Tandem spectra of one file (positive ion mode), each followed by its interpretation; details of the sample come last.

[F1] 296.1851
strong (>30%): 296.1850 [precursor]
medium (5-30%): 59.0499 [C3H7O+] 69.0341 [C4H5O+] 74.0970 [C4H12N+] 81.0704 [C6H9+] 85.0655 [C5H9O+] 95.0495 [C6H7O+] 99.0445 [C5H7O2+] 99.0807 [C6H11O+] 107.0858 [C8H11+] 109.0650 [C7H9O+] 111.0807 [C7H11O+] 117.0914 [C6H13O2+] 123.0803 [C8H11O+] 124.0757 [C7H10NO+] 125.0596 [C7H9O2+] 125.0836 126.0915 [C7H12NO+] 127.0392 [C6H7O3+] 135.0805 [C9H11O+] 137.0962 [C9H13O+] 153.0908 [C9H13O2+] 251.1851 253.0854 261.1486 [C16H21O3+] 265.1070 278.1749 [C16H24NO3+] 279.1587 [C16H23O4+]
ID: Ion formula C16H26NO4+; adduct and structure open. This scan alone may not settle the call. Retention time: 164 s.

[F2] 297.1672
strong (>30%): 297.1667 [precursor]
medium (5-30%): 99.0443 [C5H7O2+] 107.0495 [C7H7O+] 133.0647 [C9H9O+]
weak (<5%): 81.0704 [C6H9+] 83.0496 [C5H7O+] 85.0653 [C5H9O+] 95.0495 [C6H7O+] 97.0651 [C6H9O+] 107.0858 [C8H11+] 109.0649 [C7H9O+] 111.0806 [C7H11O+] 123.0807 [C8H11O+] 125.0594 [C7H9O2+] 131.0490 [C9H7O+] 132.0567 [C9H8O+•] 151.0752 [C9H11O2+] 159.0803 [C11H11O+] 177.0909 [C11H13O2+] 203.1056 210.0578 211.0754 221.1168 237.0904 263.1276 279.1375 279.1561 [C14H24NaO4+] 281.1359 [C13H22NaO5+]
ID: Ion formula probably C14H26NaO5+. The call may need more than this one scan. Retention time: 155 s.

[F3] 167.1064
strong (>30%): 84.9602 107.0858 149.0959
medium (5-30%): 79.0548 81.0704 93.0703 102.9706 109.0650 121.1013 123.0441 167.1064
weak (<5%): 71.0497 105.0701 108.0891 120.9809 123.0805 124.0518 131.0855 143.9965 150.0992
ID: Ion C10H15O2+, likely [M+H]+ of C10H14O2; structure open. Retention time: 160 s.

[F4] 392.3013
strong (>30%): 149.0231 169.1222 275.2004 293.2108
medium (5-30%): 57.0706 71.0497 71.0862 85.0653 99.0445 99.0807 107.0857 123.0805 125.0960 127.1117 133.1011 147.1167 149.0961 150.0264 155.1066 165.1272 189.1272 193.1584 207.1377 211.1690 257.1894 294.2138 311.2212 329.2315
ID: Low-mass fragments fit 169.1222 C10H17O2+, 165.1272 C11H17O+, 155.1066 C9H15O2+, 149.0961 C10H13O+, 147.1167 C11H15+, 133.1011 C10H13+, 127.1117 C8H15O+, 125.0960 C8H13O+, 123.0805 C8H11O+, 107.0857 C8H11+, 99.0807 C6H11O+, 99.0445 C5H7O2+, 85.0653 C5H9O+. No confident formula. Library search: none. Retention time: 165 s.

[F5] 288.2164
strong (>30%): 99.0444 [C5H7O2+] 109.0650 [C7H9O+] 121.0648 [C8H9O+] 147.1166 [C11H15+] 175.1115 [C12H15O+] 189.1272 [C13H17O+] 193.1220 [C12H17O2+] 207.1376 [C13H19O2+] 209.1533 [C13H21O2+] 217.1220 235.1324 237.1119 253.1431
medium (5-30%): 81.0704 [C6H9+] 93.0703 [C7H9+] 97.0652 [C6H9O+] 101.0600 [C5H9O2+] 107.0857 [C8H11+] 127.0754 [C7H11O2+] 133.1011 [C10H13+] 139.0752 [C8H11O2+] 153.0908 [C9H13O2+] 165.1272 167.1065 195.1014 199.1117 211.1326 [C12H19O3+] 255.1223
ID: Ion formula probably C15H30NO4+. This scan alone may not settle the call. Retention time: 158 s.

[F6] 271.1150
strong (>30%): 127.0754 [C7H11O2+] 271.1147 [precursor]
medium (5-30%): 81.0704 [C6H9+] 83.0497 [C5H7O+] 97.0651 [C6H9O+] 99.0444 [C5H7O2+] 99.0807 [C6H11O+] 109.0649 [C7H9O+] 125.0597 [C7H9O2+] 125.0961 [C8H13O+] 132.0766 133.1010 [C10H13+] 135.0803 [C9H11O+] 139.1118 [C9H15O+] 149.0958 [C10H13O+] 153.0909 [C9H13O2+] 155.1064 [C9H15O2+] 167.1064 [C10H15O2+] 175.1112 177.0907 [C11H13O2+] 193.1221 195.1012 [C11H15O3+] 209.1531 217.1219 219.1013 235.1325 237.1116 253.1426
ID: Tentatively the lipid MG 8:1;O2 (C11H20O6, [M+Na]+). Another ion of the same compound would help confirm this. Retention time: 157 s.

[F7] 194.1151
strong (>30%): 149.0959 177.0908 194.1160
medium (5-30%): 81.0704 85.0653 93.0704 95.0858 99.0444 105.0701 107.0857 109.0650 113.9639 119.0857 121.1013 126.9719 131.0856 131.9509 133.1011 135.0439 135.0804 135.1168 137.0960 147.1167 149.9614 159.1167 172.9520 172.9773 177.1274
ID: Low-mass fragments fit 99.0444 C5H7O2+, 95.0858 C7H11+, 85.0653 C5H9O+. No confident formula. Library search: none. Retention time: 155 s.

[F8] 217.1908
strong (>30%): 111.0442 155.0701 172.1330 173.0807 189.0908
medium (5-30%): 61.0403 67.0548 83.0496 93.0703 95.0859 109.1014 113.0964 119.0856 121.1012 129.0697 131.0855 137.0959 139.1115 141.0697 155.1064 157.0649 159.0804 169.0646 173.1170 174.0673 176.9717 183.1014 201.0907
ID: Ion formula probably C11H25N2O2+. Another ion of the same compound would help confirm this. Some main peaks are unassigned, so the spectrum may be mixed. Retention time: 163 s.

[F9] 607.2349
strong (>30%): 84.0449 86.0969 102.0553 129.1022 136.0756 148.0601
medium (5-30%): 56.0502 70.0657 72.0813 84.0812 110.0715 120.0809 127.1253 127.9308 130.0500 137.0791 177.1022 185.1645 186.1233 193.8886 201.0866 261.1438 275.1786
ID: Low-mass fragments fit 136.0756 C8H10NO+, 130.0500 C5H8NO3+, 129.1022 C6H13N2O+, 120.0809 C8H10N+, 110.0715 C5H8N3+, 102.0553 C4H8NO2+, 86.0969 C5H12N+, 84.0812 C5H10N+, 84.0449 C4H6NO+. No confident formula. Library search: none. Retention time: 161 s.

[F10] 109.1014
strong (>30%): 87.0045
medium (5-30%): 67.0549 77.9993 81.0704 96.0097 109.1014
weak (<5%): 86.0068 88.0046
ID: Ion formula C8H13+; adduct and structure open. This scan alone may not settle the call. Some main peaks are unassigned, so the spectrum may be mixed. Retention time: 157 s.

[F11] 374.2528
strong (>30%): 74.0970 [C4H12N+] 86.0970 [C5H12N+] 177.1637 [C13H21+]
medium (5-30%): 83.0498 [C5H7O+] 85.0653 [C5H9O+] 91.8885 93.0704 [C7H9+] 95.0861 [C7H11+] 99.0445 [C5H7O2+] 99.0809 [C6H11O+] 107.0860 [C8H11+] 109.0652 [C7H9O+] 111.0808 [C7H11O+] 121.1015 [C9H13+] 123.0807 [C8H11O+] 125.0964 [C8H13O+] 127.0756 [C7H11O2+] 141.0909 [C8H13O2+] 143.1068 [C8H15O2+] 153.0911 [C9H13O2+] 155.1065 [C9H15O2+] 165.0911 [C10H13O2+] 167.1068 [C10H15O2+] 213.1849 [C13H25O2+] 275.1638 [C17H23O3+] 277.1794 [C17H25O3+] 293.1749 [C17H25O4+] 295.1898 [C17H27O4+]
ID: Ion formula probably C19H36NO6+. Retention time: 165 s.

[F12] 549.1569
strong (>30%): 87.0445 [C4H7O2+] 89.0601 [C4H9O2+]
medium (5-30%): 70.0658 86.0968 91.8868 91.8892 95.0495 [C6H7O+] 113.0599 [C6H9O2+] 131.0703 [C6H11O3+] 133.0858 [C6H13O3+] 211.0188
weak (<5%): 69.0342 84.0814 99.0443 106.0586 108.0295 124.0392 137.0594 [C8H9O2+] 138.8750 141.0121 163.1265 173.1322 333.9636
ID: Ion formula probably C24H30NaO13+. The call may need more than this one scan. Retention time: 162 s.
Possible structures for C24H30O13 [M+Na]+ (probability): COc1cc(C(=O)OCC2OC(Oc3cc(OC)c(OC)c(OC)c3)C(O)C(O)C2O)cc(OC)c1O 14% | not listed 86%

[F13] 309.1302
strong (>30%): 309.1299 [precursor]
medium (5-30%): 71.0497 [C4H7O+] 85.0654 [C5H9O+] 93.0702 [C7H9+] 95.0494 [C6H7O+] 95.0859 [C7H11+] 97.0649 [C6H9O+] 99.0443 [C5H7O2+] 107.0858 [C8H11+] 109.0649 [C7H9O+] 121.1013 [C9H13+] 123.0805 [C8H11O+] 125.0960 [C8H13O+] 135.0802 [C9H11O+] 145.1010 [C11H13+] 149.0960 [C10H13O+] 151.0751 [C9H11O2+] 153.0907 [C9H13O2+] 163.1119 [C11H15O+] 165.0908 [C10H13O2+] 234.0858 [C11H15NaO4+•] 249.1454 275.1631 291.1571 293.1350
weak (<5%): 147.1166 [C11H15+] 173.1320 [C13H17+] 189.1269 [C13H17O+]
ID: Ion C14H22NaO6+, likely [M+Na]+ of C14H22O6; structure open. Retention time: 157 s.

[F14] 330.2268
strong (>30%): 127.0754 [C7H11O2+] 137.0596 [C8H9O2+] 151.0752 [C9H11O2+] 189.0907 227.1062
medium (5-30%): 74.0970 83.0496 [C5H7O+] 95.0495 [C6H7O+] 99.0443 [C5H7O2+] 109.0650 [C7H9O+] 123.0804 [C8H11O+] 149.0595 [C9H9O2+] 149.0958 [C10H13O+] 155.1066 [C9H15O2+] 163.0751 [C10H11O2+] 167.1064 [C10H15O2+] 189.1275 191.1064 195.0804 209.1169 231.1375 [C15H19O2+] 249.1480 [C15H21O3+] 253.0853 253.1218 255.1014 267.1586 [C15H23O4+] 285.1114 287.1273
ID: Ion C17H32NO5+, likely [M+NH4]+ of C17H28O5; structure open. This scan alone may not settle the call. Retention time: 166 s.
Possible structures for C17H28O5 [M+NH4]+ (probability): Arteether, CCOC1OC2OC3(C)CCC4C(C)CCC(C1C)C24OO3 17% | not listed 83%

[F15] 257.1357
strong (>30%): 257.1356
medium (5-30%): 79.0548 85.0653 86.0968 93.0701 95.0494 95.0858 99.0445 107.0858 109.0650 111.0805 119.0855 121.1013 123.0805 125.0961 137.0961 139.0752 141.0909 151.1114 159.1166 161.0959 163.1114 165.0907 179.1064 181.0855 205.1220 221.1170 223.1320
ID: Low-mass fragments fit 159.1166 C12H15+, 121.1013 C9H13+, 119.0855 C9H11+, 107.0858 C8H11+, 95.0858 C7H11+, 93.0701 C7H9+, 86.0968 C5H12N+, 85.0653 C5H9O+. No confident formula. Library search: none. Retention time: 158 s.

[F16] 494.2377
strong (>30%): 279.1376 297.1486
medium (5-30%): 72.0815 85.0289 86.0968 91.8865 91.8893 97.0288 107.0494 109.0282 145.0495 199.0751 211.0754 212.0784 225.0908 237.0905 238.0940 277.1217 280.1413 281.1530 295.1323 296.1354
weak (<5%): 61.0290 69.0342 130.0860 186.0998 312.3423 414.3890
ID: Ion C25H36NO9+, likely [M+NH4]+ of C25H32O9; structure open. Retention time: 161 s.

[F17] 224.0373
strong (>30%): 224.0372 [precursor]
medium (5-30%): 125.0961 149.0959 163.0084 [C8H5NOS+•] 167.1064 191.0033 [C9H5NO2S+•] 209.0138 [C9H7NO3S+•]
weak (<5%): 93.0702 [C7H9+] 95.0495 [C6H7O+] 95.0859 99.0444 [C5H7O2+] 107.0857 109.0650 [C7H9O+] 113.9639 [C3NO2S+] 119.0856 121.1012 123.0805 131.0855 141.9585 [C4NO3S+] 147.1167 155.9747 165.0909 165.1272 180.0111 [C8H6NO2S+] 181.0196 [C8H7NO2S+•] 189.1272 195.0346 [C9H9NO2S+•] 207.1376
ID: Ion C10H10NO3S+, likely [M+H]+ of C10H9NO3S; structure open. This scan alone may not settle the call. Retention time: 163 s.

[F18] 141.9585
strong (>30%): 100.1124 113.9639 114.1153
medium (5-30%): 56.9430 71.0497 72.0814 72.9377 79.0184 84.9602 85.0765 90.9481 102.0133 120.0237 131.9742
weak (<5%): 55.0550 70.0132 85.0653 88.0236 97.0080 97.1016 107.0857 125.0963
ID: Reads as iron adduct ion (FeC3H4NO2+). Retention time: 165 s.

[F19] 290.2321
strong (>30%): 81.0704 [C6H9+] 93.0703 [C7H9+] 99.0444 [C5H7O2+] 99.0807 [C6H11O+] 101.0600 [C5H9O2+] 109.0650 [C7H9O+] 121.0649 [C8H9O+] 125.0961 [C8H13O+] 127.0753 [C7H11O2+] 133.1011 [C10H13+] 147.1166 [C11H15+] 153.0907 [C9H13O2+] 193.1223 195.1013 209.1534 [C13H21O2+] 217.1218 218.1255 235.1323 236.1355 237.1118 255.1221
medium (5-30%): 95.0859 [C7H11+] 97.0651 [C6H9O+] 107.0858 [C8H11+] 123.0805 [C8H11O+] 149.0595 149.0959 [C10H13O+] 163.1478 [C12H19+]
ID: Ion formula probably C15H32NO4+. This scan alone may not settle the call. Retention time: 158 s.

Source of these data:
Organism or sample type: Homo sapiens
Mass spectrometer: Q Exactive
Study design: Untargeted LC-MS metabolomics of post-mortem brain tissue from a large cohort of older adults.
Sample: material: brain tissue
Dataset: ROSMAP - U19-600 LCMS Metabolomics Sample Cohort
